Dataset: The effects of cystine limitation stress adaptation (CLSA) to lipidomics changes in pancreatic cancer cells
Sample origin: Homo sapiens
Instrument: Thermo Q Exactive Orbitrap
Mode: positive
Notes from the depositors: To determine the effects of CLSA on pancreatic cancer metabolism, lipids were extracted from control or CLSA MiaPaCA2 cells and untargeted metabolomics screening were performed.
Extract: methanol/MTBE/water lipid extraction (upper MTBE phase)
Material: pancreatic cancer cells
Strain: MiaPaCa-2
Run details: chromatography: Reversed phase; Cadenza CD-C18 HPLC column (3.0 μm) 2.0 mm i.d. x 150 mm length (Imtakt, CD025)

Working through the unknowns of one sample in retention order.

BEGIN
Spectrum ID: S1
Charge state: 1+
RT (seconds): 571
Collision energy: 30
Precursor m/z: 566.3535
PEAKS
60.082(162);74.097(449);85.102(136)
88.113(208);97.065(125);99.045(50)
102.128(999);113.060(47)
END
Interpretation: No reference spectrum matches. Ranked ion formulas (unconfirmed): C27H52NO11+ (76% of fragment height). Assuming C27H52NO11+: main product ions: 113.060 C6H9O2+, 99.045 C5H7O2+, 97.065 C6H9O+, 85.102 C6H13+.

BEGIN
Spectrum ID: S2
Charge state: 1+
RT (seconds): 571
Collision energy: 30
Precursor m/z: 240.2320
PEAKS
59.050(17) [C3H7O+];72.081(46) [C4H10N+];73.029(19)
83.050(16) [C5H7O+];86.097(146) [C5H12N+];89.060(58)
98.097(15) [C6H12N+];100.113(350) [C6H14N+];111.044(20)
113.060(16);121.101(21) [C9H13+];123.081(22) [C8H11O+]
139.075(15);140.143(44) [C9H18N+];141.127(36) [C9H17O+ (C6H13N lost)]
155.155(18);183.186(48);240.232(999) [precursor]
END
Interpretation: Likely formula C15H29NO ([M+H]+, ion C15H30NO+).

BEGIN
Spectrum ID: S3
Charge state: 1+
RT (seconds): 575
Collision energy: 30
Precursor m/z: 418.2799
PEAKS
60.082(102);74.097(171);85.102(95) [C6H13+]
88.113(121);102.128(999)
END
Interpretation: Ion formula probably C21H40NO7+. The call may need more than this one scan.

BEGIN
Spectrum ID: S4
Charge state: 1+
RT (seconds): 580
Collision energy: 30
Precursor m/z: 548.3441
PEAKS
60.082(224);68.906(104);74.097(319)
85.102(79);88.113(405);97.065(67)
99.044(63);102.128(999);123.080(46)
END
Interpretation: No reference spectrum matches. Ranked ion formulas (unconfirmed): C27H50NO10+ (86% of fragment height). Assuming C27H50NO10+: assigned ions: 123.080 C8H11O+, 99.044 C5H7O2+, 97.065 C6H9O+, 85.102 C6H13+.

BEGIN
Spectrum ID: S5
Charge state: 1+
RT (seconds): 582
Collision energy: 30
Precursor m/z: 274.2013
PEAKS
60.082(970);74.097(552);88.113(999)
97.065(187) [C6H9O+];101.060(308) [C5H9O2+];102.128(424)
109.065(161) [C7H9O+];111.044(232) [C6H7O2+];111.081(242) [C7H11O+]
113.060(509) [C6H9O2+];121.101(127) [C9H13+];123.081(135) [C8H11O+]
169.086(122);193.122(457) [C12H17O2+ (C2H11NO2 lost)];211.133(324) [C12H19O3+ (C2H9NO lost)]
221.117(394);239.128(402);257.139(116)
END
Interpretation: Ion formula probably C14H28NO4+. The spectrum may be mixed.

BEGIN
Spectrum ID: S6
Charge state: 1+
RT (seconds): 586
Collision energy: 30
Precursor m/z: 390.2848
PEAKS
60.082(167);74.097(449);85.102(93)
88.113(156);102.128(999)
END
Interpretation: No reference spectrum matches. No formula scored well. Small ions: 102.128 C6H16N+, 88.113 C5H14N+, 85.102 C6H13+, 74.097 C4H12N+, 60.082 C3H10N+. The spectrum may be mixed.

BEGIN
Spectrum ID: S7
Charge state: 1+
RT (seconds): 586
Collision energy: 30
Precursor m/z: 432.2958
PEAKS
60.082(146);74.097(282);85.102(83) [C6H13+]
88.113(868);102.128(999)
END
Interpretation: Ion formula probably C22H42NO7+.

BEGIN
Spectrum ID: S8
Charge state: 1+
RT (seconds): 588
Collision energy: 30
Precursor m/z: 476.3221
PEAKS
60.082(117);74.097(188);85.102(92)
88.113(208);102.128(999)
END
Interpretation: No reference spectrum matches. Ranked ion formulas (unconfirmed): C24H46NO8+ (96% of fragment height). Small ions: 102.128 C6H16N+, 88.113 C5H14N+, 85.102 C6H13+, 74.097 C4H12N+, 60.082 C3H10N+.

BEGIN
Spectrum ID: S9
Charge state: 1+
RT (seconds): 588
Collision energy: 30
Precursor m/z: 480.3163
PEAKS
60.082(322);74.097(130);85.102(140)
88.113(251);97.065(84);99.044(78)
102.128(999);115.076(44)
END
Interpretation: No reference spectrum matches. Ranked ion formulas (unconfirmed): C23H46NO9+ (95% of fragment height). Assuming C23H46NO9+: main product ions: 115.076 C6H11O2+, 99.044 C5H7O2+, 97.065 C6H9O+, 85.102 C6H13+.

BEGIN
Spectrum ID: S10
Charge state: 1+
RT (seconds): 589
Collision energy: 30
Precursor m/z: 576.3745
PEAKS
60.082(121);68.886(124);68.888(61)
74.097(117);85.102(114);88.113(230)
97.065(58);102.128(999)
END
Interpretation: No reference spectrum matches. Ranked ion formulas (unconfirmed): C29H54NO10+ (76% of fragment height). Assuming C29H54NO10+: assigned ions: 97.065 C6H9O+, 85.102 C6H13+.

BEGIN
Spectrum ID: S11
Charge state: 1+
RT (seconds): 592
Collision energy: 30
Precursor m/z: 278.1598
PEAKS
57.034(92) [C3H5O+];57.071(58) [C4H9+];59.050(53) [C3H7O+]
60.082(67);69.071(95) [C5H9+];74.097(47)
97.065(719) [C6H9O+];101.060(172) [C5H9O2+];109.065(65) [C7H9O+]
115.076(999) [C6H11O2+];123.081(64) [C8H11O+];125.060(210) [C7H9O2+]
143.070(56) [C7H11O3+];149.023(121) [C8H5O3+];165.091(66) [C10H13O2+]
169.086(59) [C9H13O3+];221.117(55);222.121(152)
END
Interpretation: Likely formula C12H20O6 ([M+NH4]+, ion C12H24NO6+).

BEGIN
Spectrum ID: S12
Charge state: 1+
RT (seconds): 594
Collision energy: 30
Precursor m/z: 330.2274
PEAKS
60.082(578) [C3H10N+];74.097(462) [C4H12N+];85.102(80) [C6H13+]
88.113(559) [C5H14N+];98.985(262);102.128(999) [C6H16N+]
123.081(45) [C8H11O+]
END
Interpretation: Ion formula probably C17H32NO5+. Another ion of the same compound would help confirm this.

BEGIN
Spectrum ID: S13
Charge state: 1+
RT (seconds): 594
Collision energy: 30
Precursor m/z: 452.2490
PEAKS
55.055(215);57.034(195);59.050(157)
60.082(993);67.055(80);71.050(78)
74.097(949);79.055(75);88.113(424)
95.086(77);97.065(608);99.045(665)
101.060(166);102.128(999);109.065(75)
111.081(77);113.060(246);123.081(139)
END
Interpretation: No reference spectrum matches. Ranked ion formulas (unconfirmed): C20H38NO10+ (100% of fragment height). Assuming C20H38NO10+: fragments: 123.081 C8H11O+, 113.060 C6H9O2+, 111.081 C7H11O+, 109.065 C7H9O+, 101.060 C5H9O2+, 99.045 C5H7O2+, 97.065 C6H9O+, 95.086 C7H11+, 79.055 C6H7+, 71.050 C4H7O+, 67.055 C5H7+, 59.050 C3H7O+, 57.034 C3H5O+, 55.055 C4H7+.

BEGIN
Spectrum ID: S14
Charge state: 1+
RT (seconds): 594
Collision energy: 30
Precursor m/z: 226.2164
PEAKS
69.071(30) [C5H9+];70.072(34);72.081(216) [C4H10N+]
83.086(44) [C6H11+];86.097(435) [C5H12N+];90.977(122)
100.113(170) [C6H14N+];111.044(38);112.112(38) [C7H14N+]
122.097(34) [C8H12N+];123.117(39) [C9H15+];126.128(62) [C8H16N+]
127.123(55);141.127(33) [C9H17O+ (C5H11N lost)];161.970(33)
168.175(41) [C11H22N+ (C3H6O lost)];169.170(79);226.217(999) [precursor]
END
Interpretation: Likely formula C14H27NO ([M+H]+, ion C14H28NO+).

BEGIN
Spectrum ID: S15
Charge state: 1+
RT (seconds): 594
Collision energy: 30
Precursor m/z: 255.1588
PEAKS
95.086(707) [C7H11+];97.065(922) [C6H9O+];99.045(785) [C5H7O2+]
101.060(406) [C5H9O2+];109.065(303) [C7H9O+];109.101(445) [C8H13+]
111.044(999) [C6H7O2+];121.101(376) [C9H13+];123.081(695) [C8H11O+]
137.096(512) [C9H13O+];139.112(494) [C9H15O+];149.096(280) [C10H13O+]
167.107(520) [C10H15O2+ (C4H8O2 lost)];177.091(295) [C11H13O2+ (C3H10O2 lost)];179.107(369) [C11H15O2+ (C3H8O2 lost)]
191.107(673) [C12H15O2+ (C2H8O2 lost)];195.138(348) [C12H19O2+ (C2H4O2 lost)];219.102(357)
END
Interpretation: Likely formula C14H22O4 ([M+H]+, ion C14H23O4+).

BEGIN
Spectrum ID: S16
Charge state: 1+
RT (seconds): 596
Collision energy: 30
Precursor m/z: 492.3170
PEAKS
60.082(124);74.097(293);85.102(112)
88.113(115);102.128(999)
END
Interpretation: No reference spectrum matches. Ranked ion formulas (unconfirmed): C24H46NO9+ (97% of fragment height). Small ions: 102.128 C6H16N+, 88.113 C5H14N+, 85.102 C6H13+, 74.097 C4H12N+, 60.082 C3H10N+.

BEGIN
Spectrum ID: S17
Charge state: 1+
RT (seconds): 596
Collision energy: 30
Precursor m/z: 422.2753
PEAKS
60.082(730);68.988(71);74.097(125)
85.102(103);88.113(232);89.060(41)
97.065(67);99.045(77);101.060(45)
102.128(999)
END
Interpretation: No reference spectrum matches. Ranked ion formulas (unconfirmed): C20H40NO8+ (90% of fragment height). Assuming C20H40NO8+: fragment formulas: 101.060 C5H9O2+, 99.045 C5H7O2+, 97.065 C6H9O+, 89.060 C4H9O2+, 85.102 C6H13+.

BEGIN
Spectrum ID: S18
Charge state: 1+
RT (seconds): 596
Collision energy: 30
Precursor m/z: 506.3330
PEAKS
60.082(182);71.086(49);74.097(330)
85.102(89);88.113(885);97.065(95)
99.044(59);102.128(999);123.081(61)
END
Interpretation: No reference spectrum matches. Ranked ion formulas (unconfirmed): C25H48NO9+ (89% of fragment height). Assuming C25H48NO9+: peaks explained: 123.081 C8H11O+, 99.044 C5H7O2+, 97.065 C6H9O+, 85.102 C6H13+, 71.086 C5H11+.

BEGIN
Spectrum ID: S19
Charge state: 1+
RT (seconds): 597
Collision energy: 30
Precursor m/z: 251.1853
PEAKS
57.034(71) [C3H5O+];59.050(999) [C3H7O+];68.918(50)
98.985(142);117.091(102) [C6H13O2+];123.081(49) [C8H11O+]
167.107(50) [C10H15O2+ (C2H12O3 lost)]
END
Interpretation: Tentatively Tetrapropylene glycol, CC(O)COC(C)COC(C)COC(C)CO or a related isomer (C12H26O5, [M+H]+). Likely class: Organooxygen compounds.
Structure candidates for C12H26O5 [M+H]+, most likely first: Tetrapropylene glycol, CC(O)COC(C)COC(C)COC(C)CO: 0.32; CC(O)COCC(C)OC(C)COCC(C)O: 0.07; 1-[2-[2-(2-hydroxypropoxy)propoxy]propoxy]propan-2-ol, CC(O)COCC(C)OCC(C)OCC(C)O: 0.06; 3-[3-[3-(3-hydroxypropoxy)propoxy]propoxy]propan-1-ol, OCCCOCCCOCCCOCCCO: 0.04; not listed: 0.51

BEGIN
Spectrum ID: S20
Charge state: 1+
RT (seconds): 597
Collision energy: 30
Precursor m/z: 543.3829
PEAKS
59.061(67) [C2H7N2+];68.915(380);72.045(71) [C3H6NO+]
88.113(119) [C5H14N+];102.038(59) [C4H8NS+];102.128(326) [C6H16N+]
114.038(115) [C5H8NS+];131.064(62) [C5H11N2S+];132.048(160) [C5H10NOS+]
149.074(999) [C5H13N2OS+];159.059(66) [C6H11N2OS+];261.127(144)
265.253(160) [C18H33O+];294.279(197) [C19H36NO+];319.263(73) [C21H35O2+]
336.289(513) [C21H38NO2+];413.319(145);525.373(266) [C29H53N2O4S+ (H2O lost)]
END
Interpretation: Ion formula probably C29H55N2O5S+. The call may need more than this one scan.

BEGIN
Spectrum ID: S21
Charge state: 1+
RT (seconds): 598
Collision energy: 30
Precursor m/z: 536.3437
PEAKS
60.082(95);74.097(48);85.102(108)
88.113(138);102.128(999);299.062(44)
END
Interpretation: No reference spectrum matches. Ranked ion formulas (unconfirmed): C26H50NO10+ (94% of fragment height). Small ions: 102.128 C6H16N+, 88.113 C5H14N+, 85.102 C6H13+, 60.082 C3H10N+.

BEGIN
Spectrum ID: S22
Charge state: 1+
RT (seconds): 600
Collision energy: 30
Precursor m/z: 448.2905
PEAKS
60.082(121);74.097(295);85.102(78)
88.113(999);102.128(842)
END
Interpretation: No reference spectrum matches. Ranked ion formulas (unconfirmed): C22H42NO8+ (90% of fragment height). Small ions: 102.128 C6H16N+, 88.113 C5H14N+, 85.102 C6H13+, 74.097 C4H12N+, 60.082 C3H10N+.

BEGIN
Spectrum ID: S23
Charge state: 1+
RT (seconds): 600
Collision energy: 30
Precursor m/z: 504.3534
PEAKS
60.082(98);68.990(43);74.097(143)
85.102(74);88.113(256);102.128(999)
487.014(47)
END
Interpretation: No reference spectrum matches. Ranked ion formulas (unconfirmed): C26H50NO8+ (88% of fragment height). Assuming C26H50NO8+: peaks explained: 102.128 C6H16N+, 88.113 C5H14N+, 85.102 C6H13+, 74.097 C4H12N+, 60.082 C3H10N+.

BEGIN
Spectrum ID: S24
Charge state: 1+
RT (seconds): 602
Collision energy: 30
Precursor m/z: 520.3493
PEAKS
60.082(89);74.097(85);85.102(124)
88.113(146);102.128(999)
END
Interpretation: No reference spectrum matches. Ranked ion formulas (unconfirmed): C26H50NO9+ (100% of fragment height). Small ions: 102.128 C6H16N+, 88.113 C5H14N+, 85.102 C6H13+, 74.097 C4H12N+, 60.082 C3H10N+.

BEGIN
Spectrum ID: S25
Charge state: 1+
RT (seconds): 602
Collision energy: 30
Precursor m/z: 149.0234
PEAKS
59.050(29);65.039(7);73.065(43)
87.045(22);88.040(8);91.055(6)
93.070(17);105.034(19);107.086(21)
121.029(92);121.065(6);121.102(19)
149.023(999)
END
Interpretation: Composition C8H5O3+; not identified further. A better scan would help confirm this.
